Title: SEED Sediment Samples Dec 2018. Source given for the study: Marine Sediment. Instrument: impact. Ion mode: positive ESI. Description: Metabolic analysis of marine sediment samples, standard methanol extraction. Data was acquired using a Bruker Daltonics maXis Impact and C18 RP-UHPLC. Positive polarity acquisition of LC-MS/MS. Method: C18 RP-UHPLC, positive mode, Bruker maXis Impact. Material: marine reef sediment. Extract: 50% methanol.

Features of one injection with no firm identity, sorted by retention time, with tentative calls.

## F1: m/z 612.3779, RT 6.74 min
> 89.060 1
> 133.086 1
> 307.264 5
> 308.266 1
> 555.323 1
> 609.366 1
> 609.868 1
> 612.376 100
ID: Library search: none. No confident formula. By mass alone: 133.086 C6H13O3+, 89.060 C4H9O2+.

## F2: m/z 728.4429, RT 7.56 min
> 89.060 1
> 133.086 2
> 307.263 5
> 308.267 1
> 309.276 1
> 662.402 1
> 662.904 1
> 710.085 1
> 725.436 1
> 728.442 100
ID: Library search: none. No confident formula. By mass alone: 133.086 C6H13O3+, 89.060 C4H9O2+.

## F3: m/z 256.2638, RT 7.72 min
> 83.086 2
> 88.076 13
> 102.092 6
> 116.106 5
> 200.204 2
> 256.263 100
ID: [M+H]+ of C16H33NO; a weak lead is Palmitamide, CCCCCCCCCCCCCCCC(N)=O or something close to it.
Candidates for C16H33NO [M+H]+, with the chance of each: Palmitamide, CCCCCCCCCCCCCCCC(N)=O, p=30% | N-butyldodecanamide, CCCCCCCCCCCC(=O)NCCCC, p=4% | something else, p=66%
Peaks: 83.086 = C6H11+ | 88.076 = C4H10NO+ | 102.092 = C5H12NO+ | 116.106 = C6H14NO+ | 256.263 = C16H34NO+ (precursor)

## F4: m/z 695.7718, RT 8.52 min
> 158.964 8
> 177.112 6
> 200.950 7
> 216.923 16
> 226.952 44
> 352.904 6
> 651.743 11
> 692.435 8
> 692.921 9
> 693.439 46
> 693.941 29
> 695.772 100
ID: Reads as inorganic or metal-containing ion.

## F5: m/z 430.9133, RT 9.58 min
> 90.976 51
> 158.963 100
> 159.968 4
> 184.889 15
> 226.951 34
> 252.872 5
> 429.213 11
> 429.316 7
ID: Reads as salt cluster ion (C6H6O12Na7+).

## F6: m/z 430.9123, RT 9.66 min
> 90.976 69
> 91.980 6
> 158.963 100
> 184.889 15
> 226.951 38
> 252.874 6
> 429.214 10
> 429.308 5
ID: Reads as salt cluster ion (C6H6O12Na7+).

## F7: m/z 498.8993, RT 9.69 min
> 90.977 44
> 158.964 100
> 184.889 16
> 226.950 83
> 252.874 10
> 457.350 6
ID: Reads as salt cluster ion (C7H3O10F6Na6+).

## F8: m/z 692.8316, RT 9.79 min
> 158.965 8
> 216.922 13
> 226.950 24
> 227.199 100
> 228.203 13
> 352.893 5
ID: Reads as inorganic or metal-containing ion.

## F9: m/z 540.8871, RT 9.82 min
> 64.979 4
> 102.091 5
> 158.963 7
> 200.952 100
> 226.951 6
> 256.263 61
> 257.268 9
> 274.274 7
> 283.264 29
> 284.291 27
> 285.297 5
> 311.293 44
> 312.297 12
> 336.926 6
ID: Reads as inorganic or metal-containing ion.

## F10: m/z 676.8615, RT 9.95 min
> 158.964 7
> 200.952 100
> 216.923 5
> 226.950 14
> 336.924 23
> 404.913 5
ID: Reads as inorganic or metal-containing ion.

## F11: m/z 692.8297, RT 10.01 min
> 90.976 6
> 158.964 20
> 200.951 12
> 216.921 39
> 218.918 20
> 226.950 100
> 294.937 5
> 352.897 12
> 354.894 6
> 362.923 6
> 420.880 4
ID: Reads as inorganic or metal-containing ion.

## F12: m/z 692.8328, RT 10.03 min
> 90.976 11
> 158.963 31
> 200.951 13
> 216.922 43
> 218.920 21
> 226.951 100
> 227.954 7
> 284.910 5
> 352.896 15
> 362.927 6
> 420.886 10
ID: Reads as inorganic or metal-containing ion.

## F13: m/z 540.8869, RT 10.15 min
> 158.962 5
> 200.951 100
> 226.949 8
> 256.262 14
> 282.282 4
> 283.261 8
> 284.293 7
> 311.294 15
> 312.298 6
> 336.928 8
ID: Reads as inorganic or metal-containing ion.

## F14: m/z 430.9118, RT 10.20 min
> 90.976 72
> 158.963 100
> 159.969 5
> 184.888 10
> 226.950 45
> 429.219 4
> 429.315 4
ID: Reads as inorganic or metal-containing ion.

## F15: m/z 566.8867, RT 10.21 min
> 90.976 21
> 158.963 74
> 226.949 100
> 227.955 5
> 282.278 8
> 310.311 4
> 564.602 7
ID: Reads as inorganic or metal-containing ion.
